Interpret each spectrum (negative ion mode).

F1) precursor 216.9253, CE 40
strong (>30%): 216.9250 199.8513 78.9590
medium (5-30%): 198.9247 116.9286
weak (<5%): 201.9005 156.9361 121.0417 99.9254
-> Likely inorganic or metal-containing ion. The spectrum may be mixed. Retention time: 773 s.

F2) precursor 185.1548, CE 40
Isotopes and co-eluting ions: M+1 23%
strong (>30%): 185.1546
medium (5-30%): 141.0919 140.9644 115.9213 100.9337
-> Ion C11H21O2-, likely [M-H]- of C11H22O2; structure open. Retention time: 771 s.

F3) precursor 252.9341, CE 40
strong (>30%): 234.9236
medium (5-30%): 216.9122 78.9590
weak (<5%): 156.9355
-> Likely inorganic or metal-containing ion. Retention time: 774 s.

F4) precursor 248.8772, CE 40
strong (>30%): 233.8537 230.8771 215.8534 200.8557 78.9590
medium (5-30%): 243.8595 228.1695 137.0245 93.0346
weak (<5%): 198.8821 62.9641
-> Likely inorganic or metal-containing ion. The spectrum may be mixed. Retention time: 773 s.

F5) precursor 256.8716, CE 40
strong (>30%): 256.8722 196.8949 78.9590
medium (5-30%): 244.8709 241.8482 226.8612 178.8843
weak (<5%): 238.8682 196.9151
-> Likely inorganic or metal-containing ion. Retention time: 771 s.

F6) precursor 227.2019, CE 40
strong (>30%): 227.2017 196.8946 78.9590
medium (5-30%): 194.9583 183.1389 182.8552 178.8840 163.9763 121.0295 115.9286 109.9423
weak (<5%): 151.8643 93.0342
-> Best ion formula, uncertain: C14H27O2-. Some main peaks are unassigned, so the spectrum may be mixed. Retention time: 773 s.

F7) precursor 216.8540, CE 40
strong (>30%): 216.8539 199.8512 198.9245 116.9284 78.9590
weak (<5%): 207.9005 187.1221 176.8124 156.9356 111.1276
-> Likely inorganic or metal-containing ion. The spectrum may be mixed. Retention time: 771 s.

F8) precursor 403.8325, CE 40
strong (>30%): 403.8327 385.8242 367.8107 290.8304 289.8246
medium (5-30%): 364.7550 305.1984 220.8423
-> Likely inorganic or metal-containing ion. Retention time: 771 s.

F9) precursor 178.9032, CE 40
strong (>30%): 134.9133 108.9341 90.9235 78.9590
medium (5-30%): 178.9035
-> Likely inorganic or metal-containing ion. Retention time: 770 s.

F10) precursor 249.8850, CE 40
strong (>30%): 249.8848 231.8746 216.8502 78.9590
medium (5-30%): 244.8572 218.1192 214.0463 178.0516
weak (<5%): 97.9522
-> Likely inorganic or metal-containing ion. Retention time: 771 s.

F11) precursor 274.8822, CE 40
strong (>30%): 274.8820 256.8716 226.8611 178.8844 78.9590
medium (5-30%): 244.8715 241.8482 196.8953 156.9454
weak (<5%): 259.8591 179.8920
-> Likely inorganic or metal-containing ion. Retention time: 774 s.

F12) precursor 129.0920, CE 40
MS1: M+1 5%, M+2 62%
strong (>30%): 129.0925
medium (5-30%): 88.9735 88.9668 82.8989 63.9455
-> Best ion formula, uncertain: C7H13O2-. Some main peaks are unassigned, so the spectrum may be mixed. Retention time: 770 s.

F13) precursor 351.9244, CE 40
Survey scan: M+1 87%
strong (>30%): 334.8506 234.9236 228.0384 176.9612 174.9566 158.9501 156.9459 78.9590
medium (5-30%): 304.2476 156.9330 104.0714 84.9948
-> Likely inorganic or metal-containing ion. Retention time: 772 s.

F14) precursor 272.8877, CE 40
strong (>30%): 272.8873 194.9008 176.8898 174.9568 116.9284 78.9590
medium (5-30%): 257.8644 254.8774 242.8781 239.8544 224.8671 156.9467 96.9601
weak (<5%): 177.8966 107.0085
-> Likely inorganic or metal-containing ion. Retention time: 771 s.

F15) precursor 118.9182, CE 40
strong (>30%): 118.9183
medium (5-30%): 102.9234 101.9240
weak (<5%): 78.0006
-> Likely inorganic or metal-containing ion. A better scan would help confirm this. Retention time: 773 s.

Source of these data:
MS platform: Thermo Q Exactive HF-X Orbitrap
Study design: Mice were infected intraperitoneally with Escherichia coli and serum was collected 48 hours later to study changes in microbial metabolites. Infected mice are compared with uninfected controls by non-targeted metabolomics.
Sample: method: negative ion data-dependent MS/MS; run type: pooled QC; chromatography: HILIC; SeQuant ZIC- pHILIC (150 x 2.1mm,5um); material: Blood (serum)
Data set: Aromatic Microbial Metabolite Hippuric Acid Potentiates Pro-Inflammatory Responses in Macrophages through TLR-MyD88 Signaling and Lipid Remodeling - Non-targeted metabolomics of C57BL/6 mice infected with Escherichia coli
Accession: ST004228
